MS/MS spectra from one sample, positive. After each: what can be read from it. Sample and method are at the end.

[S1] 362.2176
95.0850:17.68% = C7H11+|97.0645:71.43% = C6H9O+|99.0439:100.00% = C5H7O2+|101.0595:42.47% = C5H9O2+|109.1005:15.40% = C8H13+|111.0800:19.79% = C7H11O+|113.0597:51.43% = C6H9O2+|115.0751:33.45% = C6H11O2+|123.0807:33.04% = C8H11O+|131.0704:17.19% = C6H11O3+
141.0912:18.78% = C8H13O2+|157.0855:30.02% = C8H13O3+|319.8316:25.70%|320.8387:30.53%
Assignment: C17H32NO7+; most likely C17H28O7 as [M+NH4]+. No structure assigned. It comes off at 564 s.

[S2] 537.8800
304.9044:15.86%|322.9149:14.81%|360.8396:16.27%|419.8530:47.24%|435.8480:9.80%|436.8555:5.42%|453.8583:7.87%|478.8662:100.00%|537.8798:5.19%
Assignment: Likely inorganic or metal-containing ion. It comes off at 531 s.

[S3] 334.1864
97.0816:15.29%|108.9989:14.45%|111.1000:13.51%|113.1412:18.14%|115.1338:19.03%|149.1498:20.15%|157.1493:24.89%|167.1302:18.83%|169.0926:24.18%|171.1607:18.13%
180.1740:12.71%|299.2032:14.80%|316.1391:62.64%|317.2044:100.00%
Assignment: Composition C15H28NO7+; not identified further. This scan alone may not settle the call. It comes off at 525 s.

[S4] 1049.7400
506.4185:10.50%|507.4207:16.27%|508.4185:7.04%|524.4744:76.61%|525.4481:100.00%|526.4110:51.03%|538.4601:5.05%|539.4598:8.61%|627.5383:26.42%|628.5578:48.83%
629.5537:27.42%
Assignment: Composition C52H109N2O14P2+; not identified further. What was isolated is the M+2 isotope of that ion. It comes off at 552 s.

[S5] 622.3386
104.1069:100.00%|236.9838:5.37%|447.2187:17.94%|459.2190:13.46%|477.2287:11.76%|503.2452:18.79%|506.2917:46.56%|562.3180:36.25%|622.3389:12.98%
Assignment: Neutral losses: C2H4O2 to 562.3180. Small ions: 104.1069 C5H14NO+. Often a marker: 104.1069 (choline); isomers are possible. No confident formula. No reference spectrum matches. It comes off at 555 s.

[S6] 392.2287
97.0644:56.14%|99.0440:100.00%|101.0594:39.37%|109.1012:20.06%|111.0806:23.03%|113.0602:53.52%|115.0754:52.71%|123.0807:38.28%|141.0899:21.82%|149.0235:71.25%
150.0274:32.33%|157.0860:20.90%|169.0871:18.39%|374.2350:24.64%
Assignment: Small ions: 157.0860 C8H13O3+, 123.0807 C8H11O+, 115.0754 C6H11O2+, 113.0602 C6H9O2+, 111.0806 C7H11O+, 109.1012 C8H13+, 99.0440 C5H7O2+. No confident formula. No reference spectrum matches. It comes off at 533 s.

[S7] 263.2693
104.9921:9.48%|109.1011:4.95% = C8H13+ (C6H22N2O2 lost)|123.0803:5.22%|132.1384:100.00% = C7H18NO+ (C7H17NO lost)|137.0963:4.74%|203.1070:4.75%|217.1592:4.02%|245.1535:7.90%|245.2264:7.06%
Assignment: Ion formula probably C14H35N2O2+. It comes off at 545 s.

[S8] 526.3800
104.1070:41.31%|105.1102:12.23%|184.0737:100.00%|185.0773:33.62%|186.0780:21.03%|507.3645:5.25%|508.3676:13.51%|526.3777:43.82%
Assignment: Ion formula probably C26H55NO7P+. What was isolated is the M+2 isotope of that ion. It comes off at 548 s.

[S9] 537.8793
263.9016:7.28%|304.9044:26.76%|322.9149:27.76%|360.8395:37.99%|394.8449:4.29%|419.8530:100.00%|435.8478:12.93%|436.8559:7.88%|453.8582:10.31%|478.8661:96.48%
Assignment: Likely inorganic or metal-containing ion. It comes off at 542 s.

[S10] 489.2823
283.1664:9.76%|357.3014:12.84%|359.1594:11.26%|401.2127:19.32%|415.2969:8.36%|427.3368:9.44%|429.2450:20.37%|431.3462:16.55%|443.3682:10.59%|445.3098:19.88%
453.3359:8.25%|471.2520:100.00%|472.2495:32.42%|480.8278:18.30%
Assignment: Ion formula probably C26H42NaO7+. This scan alone may not settle the call. It comes off at 569 s.

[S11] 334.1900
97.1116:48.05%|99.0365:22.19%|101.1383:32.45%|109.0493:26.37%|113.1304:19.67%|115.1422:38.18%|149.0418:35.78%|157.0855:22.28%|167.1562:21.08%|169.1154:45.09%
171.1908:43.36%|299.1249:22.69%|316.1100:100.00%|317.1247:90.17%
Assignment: Small ions: 109.0493 C3H9O4+. No confident formula. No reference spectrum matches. It comes off at 564 s.

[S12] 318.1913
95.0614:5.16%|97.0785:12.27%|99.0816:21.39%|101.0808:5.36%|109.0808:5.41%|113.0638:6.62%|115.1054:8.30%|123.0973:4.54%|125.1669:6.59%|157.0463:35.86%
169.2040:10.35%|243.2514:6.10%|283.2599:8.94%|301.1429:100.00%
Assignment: Composition C15H28NO6+; not identified further. This scan alone may not settle the call. Some main peaks are unassigned, so the spectrum may be mixed. It comes off at 526 s.

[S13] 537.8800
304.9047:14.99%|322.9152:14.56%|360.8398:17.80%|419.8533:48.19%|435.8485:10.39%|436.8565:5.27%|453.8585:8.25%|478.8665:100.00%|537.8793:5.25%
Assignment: Likely inorganic or metal-containing ion. It comes off at 573 s.

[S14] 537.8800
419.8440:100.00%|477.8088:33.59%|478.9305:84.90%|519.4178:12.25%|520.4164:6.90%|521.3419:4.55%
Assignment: Likely inorganic or metal-containing ion. It comes off at 565 s.

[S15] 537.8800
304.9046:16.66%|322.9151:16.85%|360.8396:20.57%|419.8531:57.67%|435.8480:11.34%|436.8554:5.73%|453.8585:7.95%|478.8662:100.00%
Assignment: Likely inorganic or metal-containing ion. It comes off at 565 s.

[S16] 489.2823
90.9652:34.13%|95.0844:38.07%|109.1008:37.89% = C8H13+|123.0416:100.00% = C5H8NaO2+|123.1169:44.76% = C9H15+|133.0873:34.07%|197.0783:45.73% = C8H14NaO4+|209.0785:67.47% = C9H14NaO4+|255.1205:94.31% = C11H20NaO5+|269.1384:50.94% = C14H21O5+
297.1279:41.79%|342.3091:35.40%|440.0091:36.98%|445.3335:69.72%
Assignment: Ion formula probably C26H42NaO7+. It comes off at 569 s.

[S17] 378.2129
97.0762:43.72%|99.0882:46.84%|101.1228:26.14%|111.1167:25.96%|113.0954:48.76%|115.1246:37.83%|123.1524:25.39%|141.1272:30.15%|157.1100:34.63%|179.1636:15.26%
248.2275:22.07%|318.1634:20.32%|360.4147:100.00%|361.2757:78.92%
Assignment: Small ions: 141.1272 C9H17O+, 111.1167 C8H15+, 97.0762 C5H9N2+. No confident formula. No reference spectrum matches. It comes off at 562 s.

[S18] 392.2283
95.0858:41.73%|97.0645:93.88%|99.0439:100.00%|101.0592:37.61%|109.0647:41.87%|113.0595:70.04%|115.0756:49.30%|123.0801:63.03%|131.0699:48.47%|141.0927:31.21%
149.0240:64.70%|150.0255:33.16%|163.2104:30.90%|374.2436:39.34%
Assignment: Formula candidates: C18H34NO8+ 0.63. Top candidate: [M+NH4]+ of C18H30O8. Assuming C18H34NO8+: peaks explained: 149.0240 C8H5O3+, 131.0699 C6H11O3+, 123.0801 C8H11O+, 115.0756 C6H11O2+, 113.0595 C6H9O2+, 109.0647 C7H9O+, 101.0592 C5H9O2+, 99.0439 C5H7O2+, 97.0645 C6H9O+, 95.0858 C7H11+. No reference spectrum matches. It comes off at 543 s.

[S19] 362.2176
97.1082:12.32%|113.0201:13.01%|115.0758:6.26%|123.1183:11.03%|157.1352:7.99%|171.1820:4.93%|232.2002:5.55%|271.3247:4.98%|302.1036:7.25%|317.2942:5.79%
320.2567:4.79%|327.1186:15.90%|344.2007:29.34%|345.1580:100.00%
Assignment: Composition C17H32NO7+; not identified further. This scan alone may not settle the call. It comes off at 564 s.

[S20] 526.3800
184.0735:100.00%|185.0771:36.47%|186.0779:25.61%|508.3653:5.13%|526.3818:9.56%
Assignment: Ion formula probably C26H55NO7P+. What was isolated is the M+2 isotope of that ion. It comes off at 529 s.

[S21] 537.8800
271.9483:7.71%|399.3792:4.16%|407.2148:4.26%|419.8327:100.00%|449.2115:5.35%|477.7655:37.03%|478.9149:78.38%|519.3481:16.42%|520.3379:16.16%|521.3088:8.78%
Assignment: Likely inorganic or metal-containing ion. This scan alone may not settle the call. It comes off at 574 s.

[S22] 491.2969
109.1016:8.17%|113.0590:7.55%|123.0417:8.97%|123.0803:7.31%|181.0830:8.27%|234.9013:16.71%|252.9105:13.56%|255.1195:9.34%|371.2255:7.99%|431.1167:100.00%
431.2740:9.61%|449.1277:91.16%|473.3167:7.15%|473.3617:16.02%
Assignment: Small ions: 123.0803 C8H11O+, 109.1016 C8H13+. No confident formula. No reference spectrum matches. It comes off at 572 s.

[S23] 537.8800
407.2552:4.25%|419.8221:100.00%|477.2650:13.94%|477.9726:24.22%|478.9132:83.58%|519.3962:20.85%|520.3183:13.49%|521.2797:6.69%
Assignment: Likely inorganic or metal-containing ion. This scan alone may not settle the call. It comes off at 532 s.

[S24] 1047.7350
104.1070:53.61% = C5H14NO+|184.0736:91.02% = C5H15NO4P+|506.3613:17.85%|524.3715:100.00%|525.3748:24.08%
Assignment: Composition C52H109N2O14P2+; not identified further. Class: Glycerophospholipids. It comes off at 549 s.

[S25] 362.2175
97.0646:87.63% = C6H9O+|99.0439:100.00% = C5H7O2+|101.0596:51.60% = C5H9O2+|111.0801:24.39% = C7H11O+|113.0595:56.64% = C6H9O2+|115.0753:41.26% = C6H11O2+|123.0805:28.58% = C8H11O+|131.0705:18.77% = C6H11O3+|132.1384:18.82%|141.0910:15.67% = C8H13O2+
157.0866:27.06% = C8H13O3+|229.8978:13.60%|319.8322:49.05%|320.8374:51.73%
Assignment: C17H32NO7+; most likely C17H28O7 as [M+NH4]+. No structure assigned. It comes off at 536 s.

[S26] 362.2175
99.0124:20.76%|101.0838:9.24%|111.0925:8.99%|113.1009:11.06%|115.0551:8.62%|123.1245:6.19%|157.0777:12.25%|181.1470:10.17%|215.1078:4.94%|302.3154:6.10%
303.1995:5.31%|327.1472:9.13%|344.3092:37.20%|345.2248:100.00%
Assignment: Composition C17H32NO7+; not identified further. This scan alone may not settle the call. It comes off at 525 s.

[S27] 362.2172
91.0541:49.19% = C7H7+|95.0857:30.14% = C7H11+|97.0645:85.27% = C6H9O+|99.0438:100.00% = C5H7O2+|101.0597:40.03% = C5H9O2+|111.0800:40.48% = C7H11O+|113.0597:53.01% = C6H9O2+|115.0755:25.31% = C6H11O2+|123.0802:37.40% = C8H11O+|243.1588:21.38% = C13H23O4+ (C4H9NO3 lost)
268.3014:25.38%|269.3036:96.95%|319.8319:25.09%|320.8397:31.76%
Assignment: C17H32NO7+; most likely C17H28O7 as [M+NH4]+. No structure assigned. This scan alone may not settle the call. It comes off at 556 s.

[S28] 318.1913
95.0854:5.93% = C7H11+|97.0646:41.14% = C6H9O+|99.0439:100.00% = C5H7O2+|101.0598:10.48% = C5H9O2+|109.0648:4.36% = C7H9O+|111.0809:4.20% = C7H11O+|113.0599:11.00% = C6H9O2+|115.0754:26.59% = C6H11O2+|123.0807:8.26% = C8H11O+ (C7H17NO5 lost)|141.0909:8.62% = C8H13O2+ (C7H15NO4 lost)
157.0862:40.01% = C8H13O3+ (C7H15NO3 lost)|169.0870:6.41% = C9H13O3+ (C6H15NO3 lost)|276.8183:6.34%
Assignment: C15H28NO6+; most likely C15H24O6 as [M+NH4]+. No structure assigned. It comes off at 526 s.
Ranked candidates for C15H24O6 [M+NH4]+: CC=COC1C(C2COC(C)(C)O2)OC2OC(C)(C)OC21: 0.11; not listed: 0.89

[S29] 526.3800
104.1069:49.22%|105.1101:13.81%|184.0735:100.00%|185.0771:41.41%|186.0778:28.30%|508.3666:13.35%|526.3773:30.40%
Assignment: Ion formula probably C26H55NO7P+. What was isolated is the M+2 isotope of that ion. It comes off at 559 s.

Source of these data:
Organism: Homo sapiens
Mass spectrometer: LTQ Velos ETD
Clinical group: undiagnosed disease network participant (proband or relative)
Material: blood plasma
Method: LC-MS/MS lipidomics, positive mode
Data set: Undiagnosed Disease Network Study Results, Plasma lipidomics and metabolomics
